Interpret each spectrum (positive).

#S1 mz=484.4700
59.050   15 "C3H7O+"
88.076   6 "C4H10NO+"
102.091   5 "C5H12NO+"
103.076   3
227.201   2
228.231   100 "C14H30NO+"
246.242   7 "C14H32NO2+"
255.231   20 "C16H31O2+"
256.263   24 "C16H34NO+"
283.262   81 "C18H35O2+"
484.471   91 "precursor"
Interpretation: Best ion formula, uncertain: C30H62NO3+. (p = 0.75). Retention 76.8 min.

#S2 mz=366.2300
57.071   13 "C4H9+"
71.086   11 "C5H11+"
85.102   10 "C6H13+"
89.060   11
133.086   6
151.096   6 "C6H15O4+"
288.196   2
302.210   25 "C19H28NO2+ (CH2O2 + H2O lost)"
304.226   11 "C19H30NO2+ (CH2O3 lost)"
306.205   100 "C18H28NO3+ (C2H4O2 lost)"
320.221   9 "C19H30NO3+ (CH2O2 lost)"
330.205   16 "C20H28NO3+ (2 H2O lost)"
348.216   99 "C20H30NO4+ (H2O lost)"
366.225   3 "precursor"
Interpretation: Likely formula C20H31NO5 ([M+H]+, ion C20H32NO5+). (p = 0.71). Retention 76.4 min.

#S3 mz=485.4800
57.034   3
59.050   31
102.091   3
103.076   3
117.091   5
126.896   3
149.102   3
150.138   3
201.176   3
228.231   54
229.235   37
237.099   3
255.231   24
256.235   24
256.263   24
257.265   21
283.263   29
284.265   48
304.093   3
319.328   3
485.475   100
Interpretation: Low-mass fragments fit 117.091 C6H13O2+, 103.076 C5H11O2+, 59.050 C3H7O+, 57.034 C3H5O+. Retention 76.8 min.

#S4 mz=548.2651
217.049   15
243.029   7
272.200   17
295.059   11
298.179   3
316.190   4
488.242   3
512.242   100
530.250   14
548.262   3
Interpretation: Tentative formulas, best first: C32H38NO7+ 0.57. Top candidate: [M+H]+ of C32H37NO7. If C32H38NO7+: fragments: 530.250 C32H36NO6+, 512.242 C32H34NO5+, 295.059 C17H11O5+, 272.200 C18H26NO+, 243.029 C13H7O5+, 217.049 C12H9O4+. Mass differences fit 2 H2O to 512.242. Retention 76.5 min.

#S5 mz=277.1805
57.071   11 "C4H9+"
87.944   2
179.106   2
193.122   2
221.116   4 "C13H17O3+ (C4H8 lost)"
235.168   100 "C15H23O2+ (C2H2O lost)"
277.179   92 "precursor"
Interpretation: Likely formula C17H24O3 ([M+H]+, ion C17H25O3+). (p = 0.72). Retention 76.0 min.
Possible structures for C17H24O3 [M+H]+ (probability): (3,6-ditert-butyl-2-formylphenyl) acetate, CC(=O)Oc1c(C(C)(C)C)ccc(C(C)(C)C)c1C=O 0.09; (2,6-ditert-butyl-4-formylphenyl) acetate, CC(=O)Oc1c(C(C)(C)C)cc(C=O)cc1C(C)(C)C 0.04; CC(=O)OC=C1C=C(C(C)(C)C)C(=O)C(C(C)(C)C)=C1 0.03; something else 0.84

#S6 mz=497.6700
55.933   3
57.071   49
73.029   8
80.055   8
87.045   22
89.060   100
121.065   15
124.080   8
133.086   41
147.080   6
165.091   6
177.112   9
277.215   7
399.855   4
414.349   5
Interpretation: Low-mass fragments fit 89.060 C4H9O2+, 87.045 C4H7O2+. Often a marker: 89.060 (polyethylene glycol unit); isomers are possible. Retention 75.7 min.

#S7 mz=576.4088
57.071   45 "C4H9+"
87.044   12 "C4H7O2+"
89.060   100 "C4H9O2+"
107.070   2
121.065   21 "C8H9O+"
133.086   61 "C6H13O3+"
147.080   13 "C10H11O+"
149.097   4
165.091   19 "C10H13O2+"
177.098   2
177.112   11 "C8H17O4+"
209.116   8 "C12H17O3+"
233.189   29 "C16H25O+"
259.206   3
277.215   45 "C18H29O2+"
321.241   2
Interpretation: [M+NH4]+ of C30H54O9; best candidate, uncertain: Anapoe-X-114, CC(C)(C)CC(C)(C)c1ccc(OCCOCCOCCOCCOCCOCCOCCOCCO)cc1. (p = 0.53). Retention 75.8 min.
Possible structures for C30H54O9 [M+NH4]+ (probability): Anapoe-X-114, CC(C)(C)CC(C)(C)c1ccc(OCCOCCOCCOCCOCCOCCOCCOCCO)cc1 0.53; CCCCCCCCc1ccc(OCCOCCOCCOCCOCCOCCOCCOCCO)cc1 0.11; something else 0.36

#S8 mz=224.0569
57.071   3
113.964   9
119.088   4
131.974   7
141.958   7
155.974   13
156.982   7
159.969   15
167.993   100 "C7H6NS2+ (C4H8 lost)"
174.992   4
177.956   12
200.972   10
224.055   51 "precursor"
Interpretation: Best ion formula, uncertain: C11H14NS2+. This spectrum alone may not be enough to confirm it. (p = 0.58). Retention 76.5 min.
Possible structures for C11H13NS2 [M+H]+ (probability): Butylcaptax, CCCCSc1nc2ccccc2s1 0.13; 2-tert-butylsulfanyl-1,3-benzothiazole, CC(C)(C)Sc1nc2ccccc2s1 0.04; 2-(2-methylpropylsulfanyl)-1,3-benzothiazole, CC(C)CSc1nc2ccccc2s1 0.03; something else 0.80

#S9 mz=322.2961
57.071   23 "C4H9+"
71.086   17 "C5H11+"
85.102   17 "C6H13+"
89.060   100
107.070   6 "C4H11O3+"
133.086   21
151.096   58 "C6H15O4+"
299.060   5
Interpretation: [M+NH4]+ of C17H36O4; probably 2-[2-(2-undecoxyethoxy)ethoxy]ethanol, CCCCCCCCCCCOCCOCCOCCO or a near isomer. Class: Organooxygen compounds. (p = 0.72). Retention 76.5 min.
Possible structures for C17H36O4 [M+NH4]+ (probability): 2-[2-(2-undecoxyethoxy)ethoxy]ethanol, CCCCCCCCCCCOCCOCCOCCO 0.72; something else 0.28

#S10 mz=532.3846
57.071   49 "C4H9+ (piece *C(C)(C)C)"
87.045   11 "C4H7O2+"
89.060   100
121.065   32 "C8H9O+"
133.086   69
147.080   10 "C10H11O+"
163.111   2
165.091   37 "C10H13O2+"
177.111   15
209.117   16 "C12H17O3+"
233.189   34 "C16H25O+ (piece *CCOc1ccc(C(C)(C)CC(C)(C)C)cc1)"
277.215   48 "C18H29O2+ (piece *CCOCCOc1ccc(C(C)(C)CC(C)(C)C)cc1)"
321.243   3
359.202   2
403.232   7 "C20H35O8+ (piece *c1ccc(OCCOCCOCCOCCOCCOCCOCCO)cc1)"
502.861   2
Interpretation: Likely CC(C)(C)CC(C)(C)c1ccc(OCCOCCOCCOCCOCCOCCOCCO)cc1 (C28H50O8, [M+NH4]+). (p = 0.78). Retention 75.8 min.
Possible structures for C28H50O8 [M+NH4]+ (probability): CC(C)(C)CC(C)(C)c1ccc(OCCOCCOCCOCCOCCOCCOCCO)cc1 0.78; something else 0.22

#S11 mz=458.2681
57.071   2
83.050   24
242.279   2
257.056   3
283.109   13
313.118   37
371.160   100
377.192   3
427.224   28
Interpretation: Tentative formulas, best first: C23H41NO6P+ 0.32. Mass differences fit CH5N to 427.224. Low-mass fragments fit 83.050 C5H7O+. Retention 76.7 min.

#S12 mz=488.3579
57.071   47 "C4H9+ (piece *C(C)(C)C)"
87.045   8 "C4H7O2+"
89.060   100
107.070   3
121.065   46 "C8H9O+"
133.086   72
147.080   12 "C10H11O+"
165.090   46 "C10H13O2+"
177.112   18
209.116   16 "C12H17O3+"
233.189   31 "C16H25O+ (piece *CCOc1ccc(C(C)(C)CC(C)(C)C)cc1)"
271.155   2
277.215   39
359.206   17 "C18H31O7+ (piece *c1ccc(OCCOCCOCCOCCOCCOCCO)cc1)"
Interpretation: Likely CC(C)(C)CC(C)(C)c1ccc(OCCOCCOCCOCCOCCOCCO)cc1 (C26H46O7, [M+NH4]+). (p = 0.77). Retention 75.8 min.
Possible structures for C26H46O7 [M+NH4]+ (probability): CC(C)(C)CC(C)(C)c1ccc(OCCOCCOCCOCCOCCOCCO)cc1 0.77; something else 0.23

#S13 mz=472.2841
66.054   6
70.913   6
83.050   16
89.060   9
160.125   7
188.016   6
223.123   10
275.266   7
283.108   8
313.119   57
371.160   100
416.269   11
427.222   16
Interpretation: Low-mass fragments fit 89.060 C4H9O2+, 83.050 C5H7O+. Retention 76.7 min.

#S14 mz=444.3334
57.071   57 "C4H9+ (piece *C(C)(C)C)"
87.045   4
89.060   100
121.065   71 "C8H9O+"
133.086   74
147.080   13 "C10H11O+"
165.090   70 "C10H13O2+"
177.111   15
209.117   23 "C12H17O3+"
227.128   3
233.189   31 "C16H25O+ (piece *CCOc1ccc(C(C)(C)CC(C)(C)C)cc1)"
271.152   3
277.215   36
315.179   66 "C16H27O6+ (piece *c1ccc(OCCOCCOCCOCCOCCO)cc1)"
427.306   4
Interpretation: Likely CC(C)(C)CC(C)(C)c1ccc(OCCOCCOCCOCCOCCO)cc1 (C24H42O6, [M+NH4]+). Class: Benzene and substituted derivatives. (p = 0.77). Retention 75.8 min.
Possible structures for C24H42O6 [M+NH4]+ (probability): CC(C)(C)CC(C)(C)c1ccc(OCCOCCOCCOCCOCCO)cc1 0.77; something else 0.23

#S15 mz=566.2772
151.038   3
192.138   20 "C12H18NO+"
217.049   14 "C12H9O4+"
243.027   2
248.200   100 "C16H26NO+"
259.059   7 "C14H11O5+"
272.200   7 "C18H26NO+"
283.059   10 "C16H11O5+"
301.069   55 "C16H13O6+"
314.210   3
316.190   3
340.189   3
356.220   5 "C22H30NO3+"
502.258   4 "C31H36NO5+ (CH2O2 + H2O lost)"
512.242   17 "C32H34NO5+ (3 H2O lost)"
530.252   24 "C32H36NO6+ (2 H2O lost)"
548.262   4
Interpretation: Best ion formula, uncertain: C32H40NO8+. (p = 0.53). Retention 76.8 min.

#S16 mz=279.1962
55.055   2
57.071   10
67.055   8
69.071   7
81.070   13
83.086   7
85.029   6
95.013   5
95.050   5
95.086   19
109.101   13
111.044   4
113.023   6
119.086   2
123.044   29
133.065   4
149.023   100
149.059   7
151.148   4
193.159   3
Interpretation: The ion is C17H27O3+. Retention 76.7 min.

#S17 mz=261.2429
57.071   74 "C4H9+"
71.086   54 "C5H11+"
85.102   47 "C6H13+"
89.060   100
107.070   53 "C4H11O3+"
178.082   2
Interpretation: [M+H]+ of C15H32O3; probably 2-(2-undecoxyethoxy)ethanol, CCCCCCCCCCCOCCOCCO or a near isomer. Class: Organooxygen compounds. (p = 0.74). Retention 76.4 min.
Possible structures for C15H32O3 [M+H]+ (probability): 2-(2-undecoxyethoxy)ethanol, CCCCCCCCCCCOCCOCCO 0.74; something else 0.26

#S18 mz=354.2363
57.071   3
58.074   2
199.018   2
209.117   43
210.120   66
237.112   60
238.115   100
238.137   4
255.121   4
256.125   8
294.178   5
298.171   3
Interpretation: Best ion formula, uncertain: C20H33O5+. The selected precursor is its M+1 isotope peak. Retention 76.2 min.

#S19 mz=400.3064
57.071   69 "C4H9+ (piece *C(C)(C)C)"
89.060   87
93.070   3
110.875   3
121.065   86 "C8H9O+"
133.086   46
147.080   14 "C10H11O+"
165.091   92 "C10H13O2+"
177.112   11
183.101   11 "C10H15O3+"
193.025   2
209.116   23 "C12H17O3+"
214.076   2
227.127   4 "C12H19O4+"
233.190   11
235.205   3
235.801   2
264.249   3
271.153   100 "C14H23O5+ (piece *c1ccc(OCCOCCOCCOCCO)cc1)"
271.182   4
277.216   11
Interpretation: Likely Triton X-45(n=4), CC(C)(C)CC(C)(C)c1ccc(OCCOCCOCCOCCO)cc1 (C22H38O5, [M+NH4]+). (p = 0.79). Retention 75.7 min.
Possible structures for C22H38O5 [M+NH4]+ (probability): Triton X-45(n=4), CC(C)(C)CC(C)(C)c1ccc(OCCOCCOCCOCCO)cc1 0.79; something else 0.21

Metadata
Organism or sample type: Streptomyces coelicolor
Instrument: Diones UltiMate 3000
Preparation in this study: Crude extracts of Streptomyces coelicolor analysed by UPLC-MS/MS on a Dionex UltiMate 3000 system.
Title: Streptomyces data August 2019
